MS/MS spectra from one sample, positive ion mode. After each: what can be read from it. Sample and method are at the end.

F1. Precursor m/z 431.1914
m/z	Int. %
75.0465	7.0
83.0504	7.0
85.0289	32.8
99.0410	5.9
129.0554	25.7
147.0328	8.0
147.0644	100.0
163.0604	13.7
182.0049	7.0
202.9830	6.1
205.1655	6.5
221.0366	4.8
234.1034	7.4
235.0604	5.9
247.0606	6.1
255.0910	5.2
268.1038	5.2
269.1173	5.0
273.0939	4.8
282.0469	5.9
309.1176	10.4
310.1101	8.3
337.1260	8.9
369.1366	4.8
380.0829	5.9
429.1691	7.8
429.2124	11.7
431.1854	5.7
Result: Tentative composition C20H31O10+. Elutes at 2.3 min.
Peak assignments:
  309.1176 C12H21O9+
  269.1173 C17H17O3+
  235.0604 C12H11O5+
  163.0604 C6H11O5+
  147.0644 C6H11O4+
  129.0554 C6H9O3+
  85.0289 C4H5O2+

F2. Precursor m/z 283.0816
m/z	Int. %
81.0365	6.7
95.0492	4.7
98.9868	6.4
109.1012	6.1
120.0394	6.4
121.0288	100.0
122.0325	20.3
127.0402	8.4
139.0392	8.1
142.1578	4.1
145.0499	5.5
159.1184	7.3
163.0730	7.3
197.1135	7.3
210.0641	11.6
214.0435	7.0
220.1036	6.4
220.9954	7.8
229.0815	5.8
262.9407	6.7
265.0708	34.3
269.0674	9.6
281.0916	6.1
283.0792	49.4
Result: Ion C13H15O7+, likely [M+H]+ of C13H14O7; structure open. A better scan would help confirm this. Elutes at 2.3 min.
Peak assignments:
  283.0792 C13H15O7+ (precursor)
  265.0708 C13H13O6+ loss of H2O
  145.0499 C6H9O4+
  139.0392 C7H7O3+
  121.0288 C7H5O2+
  95.0492 C6H7O+

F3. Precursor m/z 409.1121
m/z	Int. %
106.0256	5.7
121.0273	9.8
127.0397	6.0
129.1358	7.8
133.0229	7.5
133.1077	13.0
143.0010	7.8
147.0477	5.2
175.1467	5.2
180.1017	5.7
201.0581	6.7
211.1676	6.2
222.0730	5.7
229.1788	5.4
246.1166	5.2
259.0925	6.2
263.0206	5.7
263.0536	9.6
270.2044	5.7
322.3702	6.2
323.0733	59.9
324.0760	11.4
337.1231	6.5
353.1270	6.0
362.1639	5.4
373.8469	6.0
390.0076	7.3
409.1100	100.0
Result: Tentative composition C17H22NaO10+. A better scan would help confirm this. Elutes at 2.3 min.

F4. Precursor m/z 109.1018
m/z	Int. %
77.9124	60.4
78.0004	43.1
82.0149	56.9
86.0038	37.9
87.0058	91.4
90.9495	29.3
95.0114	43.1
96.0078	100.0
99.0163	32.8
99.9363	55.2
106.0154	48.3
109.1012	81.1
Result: Tentative composition C8H13+. May be an in-source fragment. Some main peaks are unassigned, so the spectrum may be mixed. Elutes at 2.3 min.

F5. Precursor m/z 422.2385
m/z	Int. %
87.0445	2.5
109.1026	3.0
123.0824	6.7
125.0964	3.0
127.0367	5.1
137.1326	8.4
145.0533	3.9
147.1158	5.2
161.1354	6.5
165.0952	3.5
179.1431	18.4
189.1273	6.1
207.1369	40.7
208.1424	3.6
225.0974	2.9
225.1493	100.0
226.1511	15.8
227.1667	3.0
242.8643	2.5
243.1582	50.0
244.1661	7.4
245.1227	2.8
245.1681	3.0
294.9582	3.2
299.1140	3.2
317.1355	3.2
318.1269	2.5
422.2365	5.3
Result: Ion C19H36NO9+, likely [M+NH4]+ of C19H32O9; structure open. A better scan would help confirm this. Elutes at 2.4 min.
Peak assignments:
  422.2365 C19H36NO9+ (precursor)
  243.1582 C13H23O4+
  225.1493 C13H21O3+
  189.1273 C13H17O+
  179.1431 C12H19O+
  137.1326 C10H17+

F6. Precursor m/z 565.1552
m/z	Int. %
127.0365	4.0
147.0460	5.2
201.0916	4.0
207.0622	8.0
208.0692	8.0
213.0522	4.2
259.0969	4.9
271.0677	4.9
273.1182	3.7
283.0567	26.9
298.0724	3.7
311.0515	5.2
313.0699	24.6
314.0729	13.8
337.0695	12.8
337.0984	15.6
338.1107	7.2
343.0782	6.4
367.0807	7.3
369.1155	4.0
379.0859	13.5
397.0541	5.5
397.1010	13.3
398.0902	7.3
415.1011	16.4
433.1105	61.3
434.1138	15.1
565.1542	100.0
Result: Ion C26H29O14+, likely [M+H]+ of C26H28O14; structure open. Elutes at 2.4 min.

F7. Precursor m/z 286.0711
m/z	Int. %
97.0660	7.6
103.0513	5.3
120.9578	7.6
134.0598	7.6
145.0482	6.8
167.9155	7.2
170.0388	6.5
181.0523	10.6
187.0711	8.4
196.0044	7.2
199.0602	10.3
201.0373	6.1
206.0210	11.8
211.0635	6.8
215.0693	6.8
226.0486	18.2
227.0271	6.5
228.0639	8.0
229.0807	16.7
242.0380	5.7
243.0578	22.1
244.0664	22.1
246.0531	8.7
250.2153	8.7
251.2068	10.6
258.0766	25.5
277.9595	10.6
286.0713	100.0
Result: Tentative composition C15H12NO5+. Elutes at 2.4 min.

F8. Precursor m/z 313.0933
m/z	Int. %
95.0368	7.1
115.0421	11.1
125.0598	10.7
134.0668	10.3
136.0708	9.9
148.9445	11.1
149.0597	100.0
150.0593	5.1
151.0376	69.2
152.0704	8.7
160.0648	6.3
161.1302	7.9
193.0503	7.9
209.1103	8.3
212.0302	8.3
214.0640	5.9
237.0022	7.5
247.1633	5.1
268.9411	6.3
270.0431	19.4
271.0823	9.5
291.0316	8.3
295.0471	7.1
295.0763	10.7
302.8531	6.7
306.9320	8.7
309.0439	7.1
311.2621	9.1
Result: Tentative composition C14H17O8+. A better scan would help confirm this. Elutes at 2.4 min.

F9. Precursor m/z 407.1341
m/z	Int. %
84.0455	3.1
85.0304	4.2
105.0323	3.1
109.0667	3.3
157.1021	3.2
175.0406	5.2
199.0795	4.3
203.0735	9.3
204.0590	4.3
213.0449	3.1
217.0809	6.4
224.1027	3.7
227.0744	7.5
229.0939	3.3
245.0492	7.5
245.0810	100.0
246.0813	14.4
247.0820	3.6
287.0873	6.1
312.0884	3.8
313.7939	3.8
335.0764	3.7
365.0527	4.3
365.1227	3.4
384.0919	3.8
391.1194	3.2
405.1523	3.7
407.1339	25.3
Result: Ion C20H23O9+, likely [M+H]+ of C20H22O9; structure open. Elutes at 2.5 min.
Peak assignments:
  407.1339 C20H23O9+ (precursor)
  245.0810 C14H13O4+

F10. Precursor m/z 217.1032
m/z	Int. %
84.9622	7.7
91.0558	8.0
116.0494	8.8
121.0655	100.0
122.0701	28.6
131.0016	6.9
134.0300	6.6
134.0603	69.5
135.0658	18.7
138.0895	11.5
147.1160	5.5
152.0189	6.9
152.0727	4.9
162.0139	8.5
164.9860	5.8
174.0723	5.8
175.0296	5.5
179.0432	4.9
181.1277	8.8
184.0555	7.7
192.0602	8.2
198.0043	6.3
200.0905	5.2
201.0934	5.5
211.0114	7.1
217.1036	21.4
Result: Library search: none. No confident formula. Elutes at 2.6 min.

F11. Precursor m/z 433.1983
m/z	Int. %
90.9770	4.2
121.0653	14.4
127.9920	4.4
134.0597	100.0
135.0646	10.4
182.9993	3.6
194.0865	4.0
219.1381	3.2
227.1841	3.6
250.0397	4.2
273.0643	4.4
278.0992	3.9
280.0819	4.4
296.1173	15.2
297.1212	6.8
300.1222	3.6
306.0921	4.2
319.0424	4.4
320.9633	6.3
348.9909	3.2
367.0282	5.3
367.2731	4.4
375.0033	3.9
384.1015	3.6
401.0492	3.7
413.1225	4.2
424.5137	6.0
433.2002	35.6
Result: Tentative composition C22H29N2O7+. A better scan would help confirm this. Elutes at 2.6 min.
Peak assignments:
  433.2002 C22H29N2O7+ (precursor)
  280.0819 C13H14NO6+
  134.0597 C8H8NO+
  121.0653 C8H9O+
Candidates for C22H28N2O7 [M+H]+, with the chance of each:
  CNc1ccccc1C(=O)OCC1OC(Oc2ccc(CCN)cc2)C(O)C(O)C1O (in silico), p=0.12
  not listed, p=0.88

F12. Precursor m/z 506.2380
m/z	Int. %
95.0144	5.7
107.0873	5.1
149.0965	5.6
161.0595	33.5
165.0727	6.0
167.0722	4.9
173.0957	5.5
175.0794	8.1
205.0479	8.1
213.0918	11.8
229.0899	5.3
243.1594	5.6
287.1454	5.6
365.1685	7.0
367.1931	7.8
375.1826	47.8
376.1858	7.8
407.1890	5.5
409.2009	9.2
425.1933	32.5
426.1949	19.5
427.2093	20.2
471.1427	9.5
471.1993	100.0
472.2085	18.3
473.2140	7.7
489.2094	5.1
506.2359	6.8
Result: Tentative composition C26H36NO9+. A better scan would help confirm this. Elutes at 2.6 min.

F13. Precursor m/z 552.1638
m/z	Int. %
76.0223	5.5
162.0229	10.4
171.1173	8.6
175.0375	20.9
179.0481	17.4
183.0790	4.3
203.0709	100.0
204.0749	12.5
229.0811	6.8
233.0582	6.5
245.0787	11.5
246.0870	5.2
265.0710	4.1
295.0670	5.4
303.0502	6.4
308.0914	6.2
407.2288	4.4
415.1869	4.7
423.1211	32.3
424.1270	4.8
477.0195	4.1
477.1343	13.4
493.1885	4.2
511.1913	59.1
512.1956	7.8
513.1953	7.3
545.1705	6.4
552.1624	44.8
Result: Ion C24H30N3O10S+, likely [M+H]+ of C24H29N3O10S; structure open. Class: Carboxylic acids and derivatives. Elutes at 2.6 min.
Peak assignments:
  552.1624 C24H30N3O10S+ (precursor)
  477.1343 C22H25N2O8S+ loss of C2H5NO2
  423.1211 C19H23N2O7S+
  415.1869 C22H27N2O6+
  295.0670 C10H15O10+
  265.0710 C13H13O6+
  246.0870 C12H12N3O3+
  245.0787 C12H11N3O3+•
  229.0811 C9H13N2O5+
  203.0709 C12H11O3+
  179.0481 C5H11N2O3S+
  175.0375 C8H5N3O2+•
  171.1173 C13H15+
  162.0229 C5H8NO3S+
  76.0223 C2H6NS+
Candidates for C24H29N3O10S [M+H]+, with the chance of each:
  CC1(C)Oc2ccc3ccc(=O)oc3c2C(SCC(NC(=O)CCC(N)C(=O)O)C(=O)NCC(=O)O)C1O (in silico), p=0.16
  not listed, p=0.84

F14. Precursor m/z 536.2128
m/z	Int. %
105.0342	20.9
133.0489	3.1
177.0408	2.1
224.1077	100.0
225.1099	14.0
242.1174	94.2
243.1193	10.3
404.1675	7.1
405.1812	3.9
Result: Tentative composition C26H34NO11+. Elutes at 2.6 min.
Peak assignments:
  242.1174 C15H16NO2+
  224.1077 C15H14NO+
  105.0342 C7H5O+

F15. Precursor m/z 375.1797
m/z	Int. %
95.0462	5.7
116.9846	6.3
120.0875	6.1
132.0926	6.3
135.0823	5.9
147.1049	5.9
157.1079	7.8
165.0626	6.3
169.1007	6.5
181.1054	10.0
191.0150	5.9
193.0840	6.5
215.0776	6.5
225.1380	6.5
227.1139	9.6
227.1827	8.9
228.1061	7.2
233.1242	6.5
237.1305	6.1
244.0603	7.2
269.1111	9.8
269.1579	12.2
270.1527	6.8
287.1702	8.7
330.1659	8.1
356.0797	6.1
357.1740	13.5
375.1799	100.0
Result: Tentative composition C21H27O6+. A better scan would help confirm this. Elutes at 2.7 min.

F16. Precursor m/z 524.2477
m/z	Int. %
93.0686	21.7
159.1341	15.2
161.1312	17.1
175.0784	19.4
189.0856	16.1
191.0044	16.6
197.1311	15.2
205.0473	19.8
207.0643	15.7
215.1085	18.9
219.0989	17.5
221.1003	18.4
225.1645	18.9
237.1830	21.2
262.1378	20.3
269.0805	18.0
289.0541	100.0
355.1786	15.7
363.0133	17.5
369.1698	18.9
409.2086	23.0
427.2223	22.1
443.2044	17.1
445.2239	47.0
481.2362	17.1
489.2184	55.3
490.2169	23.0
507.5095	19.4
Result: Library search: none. No confident formula. Elutes at 2.8 min.

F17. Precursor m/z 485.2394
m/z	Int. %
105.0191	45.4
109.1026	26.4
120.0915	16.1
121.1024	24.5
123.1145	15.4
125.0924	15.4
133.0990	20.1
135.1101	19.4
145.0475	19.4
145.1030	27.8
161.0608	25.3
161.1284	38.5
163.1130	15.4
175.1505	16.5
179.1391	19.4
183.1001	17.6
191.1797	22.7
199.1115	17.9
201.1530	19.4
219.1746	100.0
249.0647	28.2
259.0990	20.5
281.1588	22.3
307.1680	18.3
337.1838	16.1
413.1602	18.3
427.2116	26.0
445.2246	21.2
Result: Tentative composition C24H37O10+. A better scan would help confirm this. Some main peaks are unassigned, so the spectrum may be mixed. Elutes at 2.8 min.

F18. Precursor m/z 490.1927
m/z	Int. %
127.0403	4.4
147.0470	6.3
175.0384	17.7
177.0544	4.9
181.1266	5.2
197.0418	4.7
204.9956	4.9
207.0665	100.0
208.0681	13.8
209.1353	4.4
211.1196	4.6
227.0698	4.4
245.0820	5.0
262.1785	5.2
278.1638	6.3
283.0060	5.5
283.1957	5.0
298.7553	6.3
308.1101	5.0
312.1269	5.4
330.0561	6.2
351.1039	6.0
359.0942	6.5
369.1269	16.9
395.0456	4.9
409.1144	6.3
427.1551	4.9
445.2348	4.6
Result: Tentative composition C21H32NO12+. A better scan would help confirm this. Elutes at 2.9 min.

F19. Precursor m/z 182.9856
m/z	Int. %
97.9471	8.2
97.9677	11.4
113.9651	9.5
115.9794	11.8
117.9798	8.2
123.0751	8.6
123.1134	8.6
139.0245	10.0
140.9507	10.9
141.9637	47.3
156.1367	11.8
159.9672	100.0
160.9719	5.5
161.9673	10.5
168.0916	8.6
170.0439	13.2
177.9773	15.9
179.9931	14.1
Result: Likely inorganic or metal-containing ion. Elutes at 2.9 min.

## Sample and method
Species: Citrus sinensis
MS platform: maXis 4G
Preparation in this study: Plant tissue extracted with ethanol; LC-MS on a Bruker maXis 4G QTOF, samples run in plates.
Run details: genotype: rootstock: Swingle; material: Roots; strain: Valencia; hlb disease rating: 4; health: Sick
Title: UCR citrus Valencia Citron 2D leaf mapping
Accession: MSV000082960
